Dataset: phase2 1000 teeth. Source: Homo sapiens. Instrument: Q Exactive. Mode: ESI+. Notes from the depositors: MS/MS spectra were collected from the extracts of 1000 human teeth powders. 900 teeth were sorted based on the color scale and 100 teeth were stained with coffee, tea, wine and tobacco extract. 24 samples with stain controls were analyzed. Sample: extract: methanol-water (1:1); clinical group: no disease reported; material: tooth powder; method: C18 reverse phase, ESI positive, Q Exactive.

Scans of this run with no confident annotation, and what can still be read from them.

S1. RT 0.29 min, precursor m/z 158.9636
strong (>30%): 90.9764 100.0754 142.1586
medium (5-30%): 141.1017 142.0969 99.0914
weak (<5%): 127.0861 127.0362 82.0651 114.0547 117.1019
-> Unknown.

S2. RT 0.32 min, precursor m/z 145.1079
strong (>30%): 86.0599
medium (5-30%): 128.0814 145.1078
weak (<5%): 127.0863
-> Likely 4-guanidinobutanamide, NC(=O)CCCN=C(N)N (C5H12N4O, [M+H]+). Class: Carboxylic acids and derivatives. Confidence 0.86.
Ranked candidates for C5H12N4O [M+H]+: 4-guanidinobutanamide, NC(=O)CCCN=C(N)N 0.86; 4-(hydrazinylmethylideneamino)butanamide, NN=CNCCCC(N)=O 0.04; other 0.10
Assigned peaks: 86.0599 C4H8NO+ (CH5N3 lost); 128.0814 C5H10N3O+ (NH3 lost); 145.1078 C5H13N4O+ precursor

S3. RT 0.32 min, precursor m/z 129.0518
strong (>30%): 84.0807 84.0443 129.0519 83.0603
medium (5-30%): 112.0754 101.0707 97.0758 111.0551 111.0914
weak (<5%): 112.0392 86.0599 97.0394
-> Small ions: 84.0443 C4H6NO+, 83.0603 C4H7N2+. Possible markers: 84.0443 (glutamate or glutamine fragment).

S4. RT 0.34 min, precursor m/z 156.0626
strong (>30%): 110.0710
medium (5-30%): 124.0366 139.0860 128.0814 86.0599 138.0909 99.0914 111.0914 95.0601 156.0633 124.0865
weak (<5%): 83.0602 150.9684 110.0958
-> Ion formula probably C5H11NNaO3+. Another ion of the same compound would help confirm this.

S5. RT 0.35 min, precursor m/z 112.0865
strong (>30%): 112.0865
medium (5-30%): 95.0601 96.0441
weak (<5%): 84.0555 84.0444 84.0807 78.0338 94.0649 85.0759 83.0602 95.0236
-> Likely Histamine, NCCc1c[nH]cn1 (C5H9N3, [M+H]+). Confidence 0.81.
Ranked candidates for C5H9N3 [M+H]+: Histamine, NCCc1c[nH]cn1 0.81; other 0.19
Assigned peaks: 84.0555 C3H6N3+ (C2H4 lost); 95.0601 C5H7N2+ (NH3 lost); 112.0865 C5H10N3+ precursor

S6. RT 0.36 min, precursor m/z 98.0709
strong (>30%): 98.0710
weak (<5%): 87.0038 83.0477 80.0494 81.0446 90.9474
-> Likely formula C4H7N3 ([M+H]+, ion C4H8N3+).

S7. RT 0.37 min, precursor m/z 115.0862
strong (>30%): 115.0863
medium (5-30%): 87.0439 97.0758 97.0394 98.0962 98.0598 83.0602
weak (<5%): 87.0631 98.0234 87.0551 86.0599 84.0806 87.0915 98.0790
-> Likely formula C5H10N2O ([M+H]+, ion C5H11N2O+).

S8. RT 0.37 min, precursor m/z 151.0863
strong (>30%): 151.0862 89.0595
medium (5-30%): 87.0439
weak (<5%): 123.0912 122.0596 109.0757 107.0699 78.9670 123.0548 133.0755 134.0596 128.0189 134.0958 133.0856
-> Likely formula C8H10N2O ([M+H]+, ion C8H11N2O+).
